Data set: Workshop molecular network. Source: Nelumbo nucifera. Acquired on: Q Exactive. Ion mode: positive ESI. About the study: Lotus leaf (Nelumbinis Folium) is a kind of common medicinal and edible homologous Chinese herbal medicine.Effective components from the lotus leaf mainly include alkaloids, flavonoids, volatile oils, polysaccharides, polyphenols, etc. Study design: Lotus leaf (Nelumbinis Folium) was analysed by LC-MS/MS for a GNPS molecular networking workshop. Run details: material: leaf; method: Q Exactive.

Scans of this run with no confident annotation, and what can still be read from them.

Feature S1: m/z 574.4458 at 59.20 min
57.0706: 198 C4H9+
67.0548: 222 C5H7+
69.0704: 151 C5H9+
71.0861: 176 C5H11+
81.0703: 526 C6H9+
83.0860: 152 C6H11+
93.0702: 451 C7H9+
95.0858: 515 C7H11+
105.0701: 257 C8H9+
107.0857: 268 C8H11+
109.1013: 271 C8H13+
119.0855: 193 C9H11+
121.1012: 264 C9H13+
123.1168: 142 C9H15+
133.1011: 253 C10H13+
161.1322: 189 C12H17+
219.1740: 999 C15H23O+
220.1772: 297
Interpretation: Ion C35H60NO5+, likely [M+NH4]+ of C35H56O5; structure open. Confidence 0.78.

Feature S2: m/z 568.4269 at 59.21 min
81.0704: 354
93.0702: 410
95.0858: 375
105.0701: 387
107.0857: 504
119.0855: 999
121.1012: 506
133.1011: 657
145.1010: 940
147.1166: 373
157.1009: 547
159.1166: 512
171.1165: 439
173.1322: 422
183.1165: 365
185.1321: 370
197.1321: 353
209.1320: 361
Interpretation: Fragments with one fitting formula: 173.1322 C13H17+, 171.1165 C13H15+, 159.1166 C12H15+, 157.1009 C12H13+, 147.1166 C11H15+, 145.1010 C11H13+, 133.1011 C10H13+, 121.1012 C9H13+, 119.0855 C9H11+, 107.0857 C8H11+, 105.0701 C8H9+, 95.0858 C7H11+, 93.0702 C7H9+, 81.0704 C6H9+.

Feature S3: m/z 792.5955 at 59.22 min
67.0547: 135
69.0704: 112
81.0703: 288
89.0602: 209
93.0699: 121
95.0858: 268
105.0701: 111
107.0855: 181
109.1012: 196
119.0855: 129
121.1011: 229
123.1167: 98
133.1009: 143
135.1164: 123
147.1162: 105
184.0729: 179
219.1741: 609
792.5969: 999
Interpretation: Fragments with one fitting formula: 133.1009 C10H13+, 123.1167 C9H15+, 121.1011 C9H13+, 119.0855 C9H11+, 109.1012 C8H13+, 107.0855 C8H11+, 105.0701 C8H9+, 95.0858 C7H11+, 93.0699 C7H9+, 89.0602 C4H9O2+, 81.0703 C6H9+, 69.0704 C5H9+, 67.0547 C5H7+. Commonly read as 89.0602 (polyethylene glycol unit), though other structures fit.
